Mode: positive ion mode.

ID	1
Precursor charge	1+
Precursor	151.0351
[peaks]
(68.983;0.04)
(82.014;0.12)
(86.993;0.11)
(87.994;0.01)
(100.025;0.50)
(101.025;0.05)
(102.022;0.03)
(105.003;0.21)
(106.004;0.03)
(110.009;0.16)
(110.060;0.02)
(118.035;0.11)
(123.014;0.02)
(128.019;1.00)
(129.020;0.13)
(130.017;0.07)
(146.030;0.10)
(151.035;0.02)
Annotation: Probably not a sample metabolite as such: magnesium adduct ion, MgC5H7N2O2+. It comes off at 2.6 min.

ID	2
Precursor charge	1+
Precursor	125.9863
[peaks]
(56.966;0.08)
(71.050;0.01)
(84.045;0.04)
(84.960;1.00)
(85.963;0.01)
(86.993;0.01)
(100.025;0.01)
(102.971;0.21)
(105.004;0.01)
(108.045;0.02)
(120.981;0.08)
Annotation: Probably not a sample metabolite as such: calcium adduct ion, CaC3H4NO2+. It comes off at 2.6 min.

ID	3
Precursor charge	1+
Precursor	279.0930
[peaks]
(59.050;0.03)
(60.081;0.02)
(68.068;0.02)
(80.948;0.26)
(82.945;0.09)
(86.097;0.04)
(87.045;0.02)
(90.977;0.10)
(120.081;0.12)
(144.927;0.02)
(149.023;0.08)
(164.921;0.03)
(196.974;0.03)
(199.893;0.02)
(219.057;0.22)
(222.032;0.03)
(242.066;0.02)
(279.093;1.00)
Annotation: Fragments with one fitting formula: 86.097 C5H12N+. It comes off at 2.6 min.

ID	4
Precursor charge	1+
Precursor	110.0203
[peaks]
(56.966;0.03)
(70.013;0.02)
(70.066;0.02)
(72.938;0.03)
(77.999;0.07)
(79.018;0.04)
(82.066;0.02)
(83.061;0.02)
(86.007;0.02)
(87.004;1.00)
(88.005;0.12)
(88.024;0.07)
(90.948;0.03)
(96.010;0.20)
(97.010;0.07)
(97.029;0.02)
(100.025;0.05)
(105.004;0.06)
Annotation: Probably not a sample metabolite as such: magnesium adduct ion, MgC2H4N3O+. This scan alone may not settle the call. It comes off at 2.5 min.

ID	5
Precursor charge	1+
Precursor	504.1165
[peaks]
(85.029;0.02)
(107.049;0.10) (C7H7O+)
(112.030;0.02)
(113.023;0.04)
(121.065;0.09) (C8H9O+)
(131.034;0.03)
(137.059;0.14) (C8H9O2+)
(138.063;0.02)
(141.018;0.05) (C6H5O4+)
(153.159;0.02)
(217.016;0.03)
(217.255;0.02)
(218.043;0.02)
(231.101;1.00) (C14H15O3+)
(232.105;0.15)
(255.102;0.03)
(311.059;0.02)
(371.110;0.02)
Annotation: Tentatively O=C(O)C1OC(Oc2cc(O)cc(CCc3ccc(OS(=O)(=O)O)cc3)c2)C(O)C(O)C1O or a related isomer (C20H22O12S, [M+NH4]+). Class: Stilbenes. It comes off at 2.6 min.

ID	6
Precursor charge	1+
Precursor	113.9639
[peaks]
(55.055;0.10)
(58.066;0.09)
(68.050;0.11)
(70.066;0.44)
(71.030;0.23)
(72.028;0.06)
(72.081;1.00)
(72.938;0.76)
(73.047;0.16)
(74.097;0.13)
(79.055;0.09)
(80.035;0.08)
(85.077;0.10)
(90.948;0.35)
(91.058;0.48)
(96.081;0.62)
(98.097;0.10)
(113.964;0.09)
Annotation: No annotation. It comes off at 2.5 min.

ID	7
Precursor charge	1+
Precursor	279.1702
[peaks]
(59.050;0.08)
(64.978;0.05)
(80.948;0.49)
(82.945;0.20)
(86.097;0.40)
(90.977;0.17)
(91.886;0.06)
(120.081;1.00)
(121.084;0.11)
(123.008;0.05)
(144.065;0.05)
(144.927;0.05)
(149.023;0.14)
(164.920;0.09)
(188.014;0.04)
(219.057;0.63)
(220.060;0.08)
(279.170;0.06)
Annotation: C15H23N2O3+; most likely C15H22N2O3 as [M+H]+. No structure assigned. It comes off at 2.6 min.

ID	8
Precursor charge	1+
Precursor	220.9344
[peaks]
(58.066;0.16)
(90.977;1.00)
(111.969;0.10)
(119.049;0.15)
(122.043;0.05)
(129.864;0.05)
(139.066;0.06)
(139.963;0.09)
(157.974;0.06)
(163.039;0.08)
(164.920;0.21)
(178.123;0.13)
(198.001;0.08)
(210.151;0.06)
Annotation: Likely inorganic or metal-containing ion. It comes off at 2.7 min.

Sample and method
Sample origin: Homo sapiens
MS platform: Q Exactive
This injection: material: blood plasma
Data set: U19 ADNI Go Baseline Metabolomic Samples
